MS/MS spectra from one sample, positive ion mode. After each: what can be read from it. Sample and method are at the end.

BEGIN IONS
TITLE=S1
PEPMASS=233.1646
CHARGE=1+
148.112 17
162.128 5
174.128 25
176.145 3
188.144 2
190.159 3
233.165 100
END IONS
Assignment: Ion C14H21N2O+, likely [M+H]+ of C14H20N2O; structure open. Estimated probability 0.80. Elutes at 8.6 min.
Annotated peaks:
m/z 148.112 C10H14N+ loss of C4H7NO
m/z 162.128 C11H16N+ loss of C3H5NO
m/z 174.128 C12H16N+ loss of C2H5NO
m/z 188.144 C13H18N+ loss of CH3NO
m/z 190.159 C13H20N+ loss of HNCO
m/z 233.165 precursor

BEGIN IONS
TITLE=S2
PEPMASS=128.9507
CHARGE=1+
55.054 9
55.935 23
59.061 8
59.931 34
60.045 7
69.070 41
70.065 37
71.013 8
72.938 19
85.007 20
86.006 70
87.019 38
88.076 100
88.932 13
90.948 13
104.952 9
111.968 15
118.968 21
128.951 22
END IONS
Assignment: Likely inorganic or metal-containing ion. This scan alone may not settle the call. Estimated probability 0.78. Elutes at 8.7 min.

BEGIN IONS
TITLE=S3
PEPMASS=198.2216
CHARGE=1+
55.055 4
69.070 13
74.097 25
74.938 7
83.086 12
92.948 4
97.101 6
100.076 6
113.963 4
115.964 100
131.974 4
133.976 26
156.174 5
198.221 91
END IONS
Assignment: Ion C13H28N+, likely [M+H]+ of C13H27N; structure open. Elutes at 8.7 min.

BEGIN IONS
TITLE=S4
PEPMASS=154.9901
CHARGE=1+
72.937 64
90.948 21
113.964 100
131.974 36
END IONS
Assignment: Likely inorganic or metal-containing ion. Estimated probability 0.80. Elutes at 8.7 min.

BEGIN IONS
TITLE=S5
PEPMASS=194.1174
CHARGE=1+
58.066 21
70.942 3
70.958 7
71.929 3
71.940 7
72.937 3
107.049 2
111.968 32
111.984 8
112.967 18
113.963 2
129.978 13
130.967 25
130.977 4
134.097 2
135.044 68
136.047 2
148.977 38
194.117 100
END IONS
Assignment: Ion C11H16NO2+, likely [M]+ of C11H16NO2; structure open. Elutes at 8.6 min.

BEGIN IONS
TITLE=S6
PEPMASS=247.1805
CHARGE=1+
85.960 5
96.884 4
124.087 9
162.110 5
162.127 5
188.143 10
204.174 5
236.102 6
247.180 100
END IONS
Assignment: Composition C15H23N2O+; not identified further. This scan alone may not settle the call. Elutes at 8.7 min.

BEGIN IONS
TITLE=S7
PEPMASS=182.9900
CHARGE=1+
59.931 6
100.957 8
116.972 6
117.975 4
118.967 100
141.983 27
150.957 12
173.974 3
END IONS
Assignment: Likely inorganic or metal-containing ion. Estimated probability 0.80. Elutes at 8.7 min.

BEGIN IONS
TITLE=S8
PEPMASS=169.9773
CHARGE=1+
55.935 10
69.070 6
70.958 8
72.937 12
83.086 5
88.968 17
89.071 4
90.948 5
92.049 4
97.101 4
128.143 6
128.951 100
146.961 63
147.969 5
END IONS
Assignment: Likely inorganic or metal-containing ion. Estimated probability 0.80. Elutes at 8.7 min.

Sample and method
Organism: Rattus
Acquired on: Q Exactive
Preparation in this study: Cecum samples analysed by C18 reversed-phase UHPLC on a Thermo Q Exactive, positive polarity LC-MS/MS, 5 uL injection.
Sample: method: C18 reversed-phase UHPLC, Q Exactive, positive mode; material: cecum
Data set: SEED - Rat Cecum
Accession: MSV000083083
